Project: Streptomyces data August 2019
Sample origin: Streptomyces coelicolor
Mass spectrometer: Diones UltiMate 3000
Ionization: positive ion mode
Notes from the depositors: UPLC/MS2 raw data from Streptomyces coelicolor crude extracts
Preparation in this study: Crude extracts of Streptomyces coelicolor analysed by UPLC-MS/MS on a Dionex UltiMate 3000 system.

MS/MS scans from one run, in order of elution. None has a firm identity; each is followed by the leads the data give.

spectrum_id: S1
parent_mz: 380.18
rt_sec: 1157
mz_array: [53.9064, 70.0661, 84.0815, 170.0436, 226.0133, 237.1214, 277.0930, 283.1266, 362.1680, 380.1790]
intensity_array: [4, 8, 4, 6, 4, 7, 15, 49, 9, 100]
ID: Fragments with one fitting formula: 84.0815 C5H10N+, 70.0661 C4H8N+.

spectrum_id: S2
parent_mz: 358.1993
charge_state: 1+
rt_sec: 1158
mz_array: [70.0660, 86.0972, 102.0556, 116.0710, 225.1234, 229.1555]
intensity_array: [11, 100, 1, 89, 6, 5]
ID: Fragments with one fitting formula: 116.0710 C5H10NO2+, 86.0972 C5H12N+, 70.0660 C4H8N+.

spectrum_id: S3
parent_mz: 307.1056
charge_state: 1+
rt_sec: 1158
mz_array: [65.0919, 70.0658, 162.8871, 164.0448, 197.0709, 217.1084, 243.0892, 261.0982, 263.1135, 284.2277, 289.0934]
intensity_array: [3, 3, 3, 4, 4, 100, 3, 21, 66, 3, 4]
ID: No annotation.

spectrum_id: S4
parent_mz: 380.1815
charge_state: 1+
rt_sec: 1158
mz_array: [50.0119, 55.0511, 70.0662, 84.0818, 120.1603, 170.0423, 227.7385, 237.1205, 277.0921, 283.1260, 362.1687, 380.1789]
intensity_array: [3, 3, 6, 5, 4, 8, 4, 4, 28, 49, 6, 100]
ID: Fragments with one fitting formula: 84.0818 C5H10N+, 70.0662 C4H8N+.

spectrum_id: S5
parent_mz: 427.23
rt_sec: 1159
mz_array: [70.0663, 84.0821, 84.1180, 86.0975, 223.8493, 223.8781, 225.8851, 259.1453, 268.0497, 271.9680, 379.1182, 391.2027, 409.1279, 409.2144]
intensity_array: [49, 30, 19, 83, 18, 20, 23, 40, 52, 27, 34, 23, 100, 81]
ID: Fragments with one fitting formula: 86.0975 C5H12N+, 84.0821 C5H10N+, 70.0663 C4H8N+.

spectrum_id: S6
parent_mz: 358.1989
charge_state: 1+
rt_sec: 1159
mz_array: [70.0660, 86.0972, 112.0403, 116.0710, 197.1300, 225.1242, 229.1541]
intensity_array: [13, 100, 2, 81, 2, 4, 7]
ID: Fragments with one fitting formula: 116.0710 C5H10NO2+, 86.0972 C5H12N+, 70.0660 C4H8N+.

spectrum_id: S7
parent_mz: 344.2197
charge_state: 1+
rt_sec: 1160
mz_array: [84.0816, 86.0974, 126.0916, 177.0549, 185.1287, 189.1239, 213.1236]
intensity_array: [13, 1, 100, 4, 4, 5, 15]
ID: Fragments with one fitting formula: 84.0816 C5H10N+.

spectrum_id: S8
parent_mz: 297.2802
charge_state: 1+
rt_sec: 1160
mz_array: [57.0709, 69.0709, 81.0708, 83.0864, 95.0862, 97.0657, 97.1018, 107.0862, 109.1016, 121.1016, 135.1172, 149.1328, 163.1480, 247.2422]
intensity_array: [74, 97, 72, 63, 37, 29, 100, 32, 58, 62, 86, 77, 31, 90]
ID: Fragments with one fitting formula: 109.1016 C8H13+, 97.1018 C7H13+, 95.0862 C7H11+, 83.0864 C6H11+, 81.0708 C6H9+, 69.0709 C5H9+, 57.0709 C4H9+.
